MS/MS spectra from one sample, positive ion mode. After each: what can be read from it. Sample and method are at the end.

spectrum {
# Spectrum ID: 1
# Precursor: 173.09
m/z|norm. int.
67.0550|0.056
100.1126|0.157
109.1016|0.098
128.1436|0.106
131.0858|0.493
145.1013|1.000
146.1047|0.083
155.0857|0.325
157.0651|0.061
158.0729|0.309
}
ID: Formula: undetermined. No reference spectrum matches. RT 40.6 min.

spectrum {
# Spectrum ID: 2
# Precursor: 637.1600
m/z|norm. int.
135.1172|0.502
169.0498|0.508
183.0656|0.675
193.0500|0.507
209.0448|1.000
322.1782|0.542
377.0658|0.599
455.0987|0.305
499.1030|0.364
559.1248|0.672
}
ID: Formula: undetermined. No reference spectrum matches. RT 40.5 min.

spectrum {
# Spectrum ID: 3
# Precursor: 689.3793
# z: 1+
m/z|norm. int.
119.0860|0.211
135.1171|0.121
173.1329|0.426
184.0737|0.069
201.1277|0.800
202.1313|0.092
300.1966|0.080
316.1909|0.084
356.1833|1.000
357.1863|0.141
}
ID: Small ions: 119.0860 C9H11+. Formula: undetermined. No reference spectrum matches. RT 40.5 min.

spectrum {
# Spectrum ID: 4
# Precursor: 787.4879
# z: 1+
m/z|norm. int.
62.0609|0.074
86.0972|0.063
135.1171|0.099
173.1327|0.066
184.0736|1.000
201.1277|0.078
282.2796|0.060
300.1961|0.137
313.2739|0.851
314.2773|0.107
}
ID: Small ions: 86.0972 C5H12N+, 62.0609 C2H8NO+. Formula: undetermined. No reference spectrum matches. RT 40.4 min.

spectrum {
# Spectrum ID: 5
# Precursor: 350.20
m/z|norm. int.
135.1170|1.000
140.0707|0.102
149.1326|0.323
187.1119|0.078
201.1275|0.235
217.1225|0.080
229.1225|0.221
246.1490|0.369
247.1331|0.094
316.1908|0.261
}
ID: Small ions: 149.1326 C11H17+. Formula: undetermined. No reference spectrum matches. RT 40.5 min.

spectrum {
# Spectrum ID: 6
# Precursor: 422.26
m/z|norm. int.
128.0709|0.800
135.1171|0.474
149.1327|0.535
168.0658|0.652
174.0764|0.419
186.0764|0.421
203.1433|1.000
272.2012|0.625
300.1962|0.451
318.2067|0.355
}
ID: Small ions: 149.1327 C11H17+. Formula: undetermined. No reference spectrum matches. RT 40.6 min.

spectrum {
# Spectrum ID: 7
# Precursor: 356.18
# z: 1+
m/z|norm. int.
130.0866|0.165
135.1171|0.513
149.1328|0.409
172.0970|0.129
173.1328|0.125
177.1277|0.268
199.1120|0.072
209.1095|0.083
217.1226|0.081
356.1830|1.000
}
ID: Small ions: 149.1328 C11H17+. Formula: undetermined. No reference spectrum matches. RT 40.6 min.

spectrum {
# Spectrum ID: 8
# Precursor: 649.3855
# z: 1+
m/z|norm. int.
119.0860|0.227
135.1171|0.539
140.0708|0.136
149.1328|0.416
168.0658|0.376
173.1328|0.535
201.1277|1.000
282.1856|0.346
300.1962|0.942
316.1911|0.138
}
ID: Small ions: 149.1328 C11H17+, 119.0860 C9H11+. Formula: undetermined. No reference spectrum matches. RT 40.6 min.

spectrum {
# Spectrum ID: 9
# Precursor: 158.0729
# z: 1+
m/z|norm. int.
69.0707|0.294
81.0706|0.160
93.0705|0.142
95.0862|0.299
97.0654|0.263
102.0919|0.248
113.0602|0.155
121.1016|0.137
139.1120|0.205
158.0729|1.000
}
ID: Small ions: 95.0862 C7H11+, 93.0705 C7H9+, 81.0706 C6H9+, 69.0707 C5H9+. Formula: undetermined. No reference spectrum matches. RT 40.5 min.

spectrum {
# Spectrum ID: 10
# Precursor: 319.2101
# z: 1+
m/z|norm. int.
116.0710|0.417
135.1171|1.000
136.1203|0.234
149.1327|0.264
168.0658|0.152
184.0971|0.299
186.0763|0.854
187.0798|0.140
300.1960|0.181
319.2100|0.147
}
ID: Small ions: 149.1327 C11H17+, 116.0710 C5H10NO2+. Formula: undetermined. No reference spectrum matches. RT 40.5 min.

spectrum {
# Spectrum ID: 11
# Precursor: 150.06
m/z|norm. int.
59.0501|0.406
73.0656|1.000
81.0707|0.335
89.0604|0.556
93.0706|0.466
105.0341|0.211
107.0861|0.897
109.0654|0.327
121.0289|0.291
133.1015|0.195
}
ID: Small ions: 89.0604 C4H9O2+, 73.0656 C4H9O+, 59.0501 C3H7O+. Formula: undetermined. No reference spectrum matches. RT 40.4 min.

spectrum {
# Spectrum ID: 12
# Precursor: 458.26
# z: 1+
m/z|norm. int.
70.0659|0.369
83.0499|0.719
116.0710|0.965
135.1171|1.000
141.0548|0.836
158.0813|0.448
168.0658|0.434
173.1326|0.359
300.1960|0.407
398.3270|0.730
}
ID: Small ions: 116.0710 C5H10NO2+, 83.0499 C5H7O+, 70.0659 C4H8N+. Formula: undetermined. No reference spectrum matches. RT 40.3 min.

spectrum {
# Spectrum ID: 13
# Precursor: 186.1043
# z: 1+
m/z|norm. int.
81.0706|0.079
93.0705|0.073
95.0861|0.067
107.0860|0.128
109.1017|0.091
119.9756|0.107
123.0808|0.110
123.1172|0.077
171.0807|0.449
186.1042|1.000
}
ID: Small ions: 123.1172 C9H15+, 109.1017 C8H13+, 107.0860 C8H11+, 95.0861 C7H11+, 93.0705 C7H9+, 81.0706 C6H9+. Formula: undetermined. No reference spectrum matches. RT 40.6 min.

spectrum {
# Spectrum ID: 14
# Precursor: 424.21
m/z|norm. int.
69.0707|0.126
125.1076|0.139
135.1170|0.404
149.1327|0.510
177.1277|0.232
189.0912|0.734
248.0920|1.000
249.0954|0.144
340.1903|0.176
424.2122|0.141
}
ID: Small ions: 149.1327 C11H17+, 125.1076 C7H13N2+, 69.0707 C5H9+. Formula: undetermined. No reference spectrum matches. RT 40.4 min.

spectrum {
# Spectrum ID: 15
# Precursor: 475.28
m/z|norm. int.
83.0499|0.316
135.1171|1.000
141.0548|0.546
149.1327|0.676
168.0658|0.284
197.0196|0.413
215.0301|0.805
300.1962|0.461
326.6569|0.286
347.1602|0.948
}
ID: Small ions: 149.1327 C11H17+, 83.0499 C5H7O+. Formula: undetermined. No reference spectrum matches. RT 40.3 min.

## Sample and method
Organism: Aspergillus aculeatus
Instrument: Q Exactive
Dataset: FAC-MS A terreus
